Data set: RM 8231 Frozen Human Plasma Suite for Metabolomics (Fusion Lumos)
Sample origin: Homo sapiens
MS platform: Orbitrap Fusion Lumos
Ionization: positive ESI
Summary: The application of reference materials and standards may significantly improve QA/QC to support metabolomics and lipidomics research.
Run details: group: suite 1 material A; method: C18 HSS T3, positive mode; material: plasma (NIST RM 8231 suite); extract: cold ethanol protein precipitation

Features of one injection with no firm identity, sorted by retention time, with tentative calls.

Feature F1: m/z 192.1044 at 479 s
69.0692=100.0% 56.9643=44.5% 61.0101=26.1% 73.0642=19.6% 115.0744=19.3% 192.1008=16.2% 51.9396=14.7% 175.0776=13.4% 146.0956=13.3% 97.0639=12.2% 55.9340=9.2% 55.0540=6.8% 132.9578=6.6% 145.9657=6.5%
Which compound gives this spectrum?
Ion formula probably C8H18NO2S+. Confidence 0.77.
Peaks:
- m/z 175.0776 C8H15O2S+ loss of NH3
- m/z 115.0744 C6H11O2+ loss of C2H7NS
- m/z 97.0639 C6H9O+ loss of C2H9NOS
- m/z 73.0642 C4H9O+
- m/z 69.0692 C5H9+
- m/z 61.0101 C2H5S+
- m/z 55.0540 C4H7+

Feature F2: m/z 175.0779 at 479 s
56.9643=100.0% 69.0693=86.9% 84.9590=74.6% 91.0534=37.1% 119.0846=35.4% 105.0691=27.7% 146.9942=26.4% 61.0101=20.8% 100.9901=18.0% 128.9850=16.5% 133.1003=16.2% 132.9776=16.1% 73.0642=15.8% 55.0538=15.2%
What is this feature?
Ion formula probably C8H15O2S+. This ion alone may not settle the call. Some main peaks are unassigned, so the spectrum may be mixed.

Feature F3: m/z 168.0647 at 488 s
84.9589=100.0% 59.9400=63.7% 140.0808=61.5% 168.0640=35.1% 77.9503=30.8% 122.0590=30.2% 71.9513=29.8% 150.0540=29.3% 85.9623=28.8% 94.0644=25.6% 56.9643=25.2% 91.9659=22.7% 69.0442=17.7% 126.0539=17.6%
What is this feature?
Ion formula probably C8H10NO3+. Some main peaks are unassigned, so the spectrum may be mixed.

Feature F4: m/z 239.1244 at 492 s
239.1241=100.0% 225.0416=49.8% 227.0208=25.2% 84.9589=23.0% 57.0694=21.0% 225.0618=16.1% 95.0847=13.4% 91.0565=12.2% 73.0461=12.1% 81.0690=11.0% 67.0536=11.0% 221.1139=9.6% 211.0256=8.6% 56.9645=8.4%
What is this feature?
Ion formula probably C11H20NaO4+. The call may need more than this one scan.

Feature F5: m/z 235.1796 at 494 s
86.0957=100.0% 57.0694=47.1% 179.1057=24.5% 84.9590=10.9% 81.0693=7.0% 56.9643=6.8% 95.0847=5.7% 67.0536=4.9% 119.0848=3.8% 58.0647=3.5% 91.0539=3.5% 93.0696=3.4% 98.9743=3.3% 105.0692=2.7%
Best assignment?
C14H23N2O+; most likely C14H22N2O as [M+H]+. No structure assigned. The call may need more than this one scan. Confidence 0.70.
Peaks:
- m/z 95.0847 C7H11+
- m/z 86.0957 C5H12N+
- m/z 81.0693 C6H9+
- m/z 67.0536 C5H7+
- m/z 57.0694 C4H9+

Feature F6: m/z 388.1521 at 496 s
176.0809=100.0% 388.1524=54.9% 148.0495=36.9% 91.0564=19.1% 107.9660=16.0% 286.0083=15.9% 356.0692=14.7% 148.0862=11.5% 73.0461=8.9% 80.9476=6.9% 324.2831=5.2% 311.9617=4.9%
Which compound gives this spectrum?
Tentatively 4'-hydroxytrazodone, O=c1n(CCCN2CCN(c3ccc(O)c(Cl)c3)CC2)nc2ccccn12 or a related isomer (C19H22ClN5O2, [M+H]+). Class: Diazinanes. Confidence 0.52.
Candidates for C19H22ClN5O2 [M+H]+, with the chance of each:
- 4'-hydroxytrazodone, O=c1n(CCCN2CCN(c3ccc(O)c(Cl)c3)CC2)nc2ccccn12: 0.32
- O=c1n(CCC[N+]2([O-])CCN(c3cccc(Cl)c3)CC2)nc2ccccn12: 0.04
- something else: 0.64
Peaks:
- m/z 388.1524 C19H23ClN5O2+ precursor
- m/z 176.0809 C9H10N3O+
- m/z 148.0862 C8H10N3+
- m/z 148.0495 C7H6N3O+

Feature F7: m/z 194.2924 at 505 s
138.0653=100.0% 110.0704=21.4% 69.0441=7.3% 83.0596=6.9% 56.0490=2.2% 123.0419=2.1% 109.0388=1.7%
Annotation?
Unassigned.

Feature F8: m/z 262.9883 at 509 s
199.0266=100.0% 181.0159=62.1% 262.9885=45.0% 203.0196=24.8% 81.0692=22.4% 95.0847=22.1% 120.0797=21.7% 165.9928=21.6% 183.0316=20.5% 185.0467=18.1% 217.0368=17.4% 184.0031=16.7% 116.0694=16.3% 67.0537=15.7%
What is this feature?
Neutral losses: SO3 to 183.0316.

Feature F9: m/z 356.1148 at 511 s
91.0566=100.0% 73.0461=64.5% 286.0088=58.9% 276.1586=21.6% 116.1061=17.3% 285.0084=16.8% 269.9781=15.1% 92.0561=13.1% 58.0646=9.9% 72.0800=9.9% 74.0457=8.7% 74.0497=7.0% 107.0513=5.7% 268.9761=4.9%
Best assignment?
Neutral losses: SO3 to 276.1586. Fragments with one fitting formula: 116.1061 C6H14NO+, 72.0800 C4H10N+, 58.0646 C3H8N+.

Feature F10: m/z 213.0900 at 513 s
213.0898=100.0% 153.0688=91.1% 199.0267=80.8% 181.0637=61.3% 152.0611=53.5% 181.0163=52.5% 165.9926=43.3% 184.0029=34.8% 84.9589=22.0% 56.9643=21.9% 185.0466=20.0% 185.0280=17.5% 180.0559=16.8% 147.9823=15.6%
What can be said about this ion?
Composition C14H13O2+; not identified further.

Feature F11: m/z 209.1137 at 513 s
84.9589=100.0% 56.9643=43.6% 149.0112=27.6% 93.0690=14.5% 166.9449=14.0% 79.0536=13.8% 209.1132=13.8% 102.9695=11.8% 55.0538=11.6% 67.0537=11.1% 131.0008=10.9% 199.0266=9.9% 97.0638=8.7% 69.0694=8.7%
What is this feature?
Composition C10H18NaO3+; not identified further. Some main peaks are unassigned, so the spectrum may be mixed.

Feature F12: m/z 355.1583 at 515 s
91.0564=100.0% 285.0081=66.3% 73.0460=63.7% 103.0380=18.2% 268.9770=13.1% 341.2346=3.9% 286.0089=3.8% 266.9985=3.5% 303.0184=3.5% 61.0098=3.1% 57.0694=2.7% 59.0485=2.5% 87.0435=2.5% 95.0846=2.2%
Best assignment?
Likely siloxane background ion. Confidence 0.95.

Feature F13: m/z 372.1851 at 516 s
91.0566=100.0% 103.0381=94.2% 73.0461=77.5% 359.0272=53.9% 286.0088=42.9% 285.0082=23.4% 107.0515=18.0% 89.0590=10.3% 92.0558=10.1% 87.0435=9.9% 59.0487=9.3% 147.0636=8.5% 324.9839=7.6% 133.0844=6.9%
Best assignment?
Likely siloxane background ion. Confidence 0.95.

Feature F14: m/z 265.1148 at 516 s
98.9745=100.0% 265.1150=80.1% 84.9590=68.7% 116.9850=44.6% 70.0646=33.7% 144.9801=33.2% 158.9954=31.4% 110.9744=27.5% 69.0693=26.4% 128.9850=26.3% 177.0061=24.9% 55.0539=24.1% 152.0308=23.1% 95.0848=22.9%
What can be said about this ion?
Composition C11H18N2NaO4+; not identified further. This ion alone may not settle the call. Some main peaks are unassigned, so the spectrum may be mixed.

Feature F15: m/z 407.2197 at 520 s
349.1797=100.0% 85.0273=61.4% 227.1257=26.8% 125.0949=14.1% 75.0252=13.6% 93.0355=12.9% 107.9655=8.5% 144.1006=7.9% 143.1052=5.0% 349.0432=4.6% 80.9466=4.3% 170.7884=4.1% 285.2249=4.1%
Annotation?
Fragments with one fitting formula: 144.1006 C7H14NO2+, 125.0949 C8H13O+, 85.0273 C4H5O2+.

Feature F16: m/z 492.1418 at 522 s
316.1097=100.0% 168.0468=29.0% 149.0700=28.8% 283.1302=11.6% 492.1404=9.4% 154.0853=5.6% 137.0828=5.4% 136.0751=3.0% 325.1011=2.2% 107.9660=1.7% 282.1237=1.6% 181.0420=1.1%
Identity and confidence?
Ion formula probably C22H26N3O8S+. Confidence 0.65.
Candidates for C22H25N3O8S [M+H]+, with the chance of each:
- COc1ccc2nc(SCc3ncc(C)c(OC4OC(C(=O)O)C(O)C(O)C4O)c3C)[nH]c2c1 (in silico): 0.10
- something else: 0.90
Peaks:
- m/z 492.1404 C22H26N3O8S+ precursor
- m/z 316.1097 C16H18N3O2S+
- m/z 168.0468 C8H10NOS+
- m/z 154.0853 C8H12NO2+
- m/z 149.0700 C8H9N2O+

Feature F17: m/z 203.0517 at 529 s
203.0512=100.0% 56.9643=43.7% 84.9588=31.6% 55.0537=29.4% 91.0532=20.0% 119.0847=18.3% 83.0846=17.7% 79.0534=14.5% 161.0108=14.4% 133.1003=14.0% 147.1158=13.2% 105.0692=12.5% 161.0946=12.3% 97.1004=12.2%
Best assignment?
Ion formula probably C6H12NaO6+. The call may need more than this one scan.

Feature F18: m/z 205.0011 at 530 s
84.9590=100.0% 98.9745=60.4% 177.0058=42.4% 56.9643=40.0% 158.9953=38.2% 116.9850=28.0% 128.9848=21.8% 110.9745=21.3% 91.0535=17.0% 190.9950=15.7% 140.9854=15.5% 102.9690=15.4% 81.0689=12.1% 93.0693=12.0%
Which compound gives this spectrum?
Likely calcium adduct ion: CaC5H9O6+. Confidence 0.67.

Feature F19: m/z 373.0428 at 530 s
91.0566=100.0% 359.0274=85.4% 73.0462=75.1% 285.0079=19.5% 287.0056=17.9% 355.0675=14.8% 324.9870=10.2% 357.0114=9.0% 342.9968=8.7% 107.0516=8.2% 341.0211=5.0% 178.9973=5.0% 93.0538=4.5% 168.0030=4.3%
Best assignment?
Likely siloxane background ion. Confidence 0.95.

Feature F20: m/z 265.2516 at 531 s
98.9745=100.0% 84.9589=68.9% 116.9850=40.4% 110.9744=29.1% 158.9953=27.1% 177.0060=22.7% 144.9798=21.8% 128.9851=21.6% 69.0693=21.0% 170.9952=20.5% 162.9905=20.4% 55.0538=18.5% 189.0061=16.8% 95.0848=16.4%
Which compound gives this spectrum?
Composition C18H33O+; not identified further. Some main peaks are unassigned, so the spectrum may be mixed.

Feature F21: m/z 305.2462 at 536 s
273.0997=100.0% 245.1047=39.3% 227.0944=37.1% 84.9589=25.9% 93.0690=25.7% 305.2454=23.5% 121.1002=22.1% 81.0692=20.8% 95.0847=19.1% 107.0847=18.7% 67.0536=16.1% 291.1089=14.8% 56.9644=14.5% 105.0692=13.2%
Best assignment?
Composition C20H33O2+; not identified further. Some main peaks are unassigned, so the spectrum may be mixed.

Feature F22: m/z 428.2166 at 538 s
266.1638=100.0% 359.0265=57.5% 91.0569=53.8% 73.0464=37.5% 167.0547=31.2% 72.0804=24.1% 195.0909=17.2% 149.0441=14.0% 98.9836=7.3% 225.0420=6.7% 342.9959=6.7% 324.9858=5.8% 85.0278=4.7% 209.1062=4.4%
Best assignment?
Neutral losses: C6H10O5 to 266.1638. Fragments with one fitting formula: 72.0804 C4H10N+.

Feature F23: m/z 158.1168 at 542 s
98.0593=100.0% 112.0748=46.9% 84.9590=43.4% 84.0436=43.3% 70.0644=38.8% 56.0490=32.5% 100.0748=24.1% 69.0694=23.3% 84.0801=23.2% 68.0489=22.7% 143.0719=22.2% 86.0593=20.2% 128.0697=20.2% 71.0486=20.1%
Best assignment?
C8H16NO2+; most likely C8H15NO2 as [M+H]+. No structure assigned. Confidence 0.80.
Peaks:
- m/z 128.0697 C6H10NO2+ loss of C2H6
- m/z 112.0748 C6H10NO+ loss of C2H6O
- m/z 100.0748 C5H10NO+ loss of C3H6O
- m/z 98.0593 C5H8NO+ loss of C3H8O
- m/z 86.0593 C4H8NO+ loss of C4H8O
- m/z 84.0801 C5H10N+ loss of C3H6O2
- m/z 84.0436 C4H6NO+ loss of C4H10O
- m/z 71.0486 C4H7O+ loss of C4H9NO
- m/z 70.0644 C4H8N+ loss of C4H8O2
- m/z 69.0694 C5H9+ loss of C3H7NO2
- m/z 68.0489 C4H6N+ loss of C4H10O2
- m/z 56.0490 C3H6N+

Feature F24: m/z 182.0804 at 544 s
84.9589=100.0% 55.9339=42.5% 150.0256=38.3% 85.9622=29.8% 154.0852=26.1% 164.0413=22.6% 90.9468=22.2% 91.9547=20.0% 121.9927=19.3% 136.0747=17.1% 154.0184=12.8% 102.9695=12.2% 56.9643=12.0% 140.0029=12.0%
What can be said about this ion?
Ion formula probably C9H12NO3+. This ion alone may not settle the call. Some main peaks are unassigned, so the spectrum may be mixed.

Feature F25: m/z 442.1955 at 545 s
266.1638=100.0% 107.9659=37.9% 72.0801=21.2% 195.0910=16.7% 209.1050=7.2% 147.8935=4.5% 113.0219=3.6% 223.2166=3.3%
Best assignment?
Neutral losses: C6H8O6 to 266.1638. Fragments with one fitting formula: 72.0801 C4H10N+.

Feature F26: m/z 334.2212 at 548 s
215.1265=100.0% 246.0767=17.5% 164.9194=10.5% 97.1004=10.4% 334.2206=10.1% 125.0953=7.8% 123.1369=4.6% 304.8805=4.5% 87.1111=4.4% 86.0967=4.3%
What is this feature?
Fragments with one fitting formula: 125.0953 C8H13O+, 97.1004 C7H13+. Ranked ion formulas (unconfirmed): C16H32NO6+ 0.45.

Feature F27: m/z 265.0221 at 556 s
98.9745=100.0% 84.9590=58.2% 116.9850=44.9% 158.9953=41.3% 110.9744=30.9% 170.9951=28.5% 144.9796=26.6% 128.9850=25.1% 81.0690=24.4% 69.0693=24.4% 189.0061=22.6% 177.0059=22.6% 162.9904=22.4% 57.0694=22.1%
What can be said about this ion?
Likely calcium adduct ion: CaC7H13O8+. A better scan would help confirm this. Confidence 0.80.

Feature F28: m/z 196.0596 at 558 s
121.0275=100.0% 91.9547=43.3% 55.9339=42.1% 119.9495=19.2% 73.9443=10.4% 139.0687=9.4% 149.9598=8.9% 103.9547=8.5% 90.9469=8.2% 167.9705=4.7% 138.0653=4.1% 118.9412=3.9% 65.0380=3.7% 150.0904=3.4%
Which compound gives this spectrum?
Composition C9H10NO4+; not identified further. Some main peaks are unassigned, so the spectrum may be mixed.

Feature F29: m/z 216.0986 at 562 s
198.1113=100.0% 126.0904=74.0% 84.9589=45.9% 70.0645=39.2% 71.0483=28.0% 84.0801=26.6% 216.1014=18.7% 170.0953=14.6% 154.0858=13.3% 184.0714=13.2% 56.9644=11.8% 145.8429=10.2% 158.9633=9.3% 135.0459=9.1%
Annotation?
Ion formula probably C11H15NNaO2+. This ion alone may not settle the call. Confidence 0.90.
Peaks:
- m/z 184.0714 C10H11NNaO+ loss of CH4O
- m/z 154.0858 C8H12NO2+ loss of C3H3Na
- m/z 126.0904 C7H12NO+ loss of C4H3NaO
- m/z 84.0801 C5H10N+
- m/z 71.0483 C4H7O+
- m/z 70.0645 C4H8N+
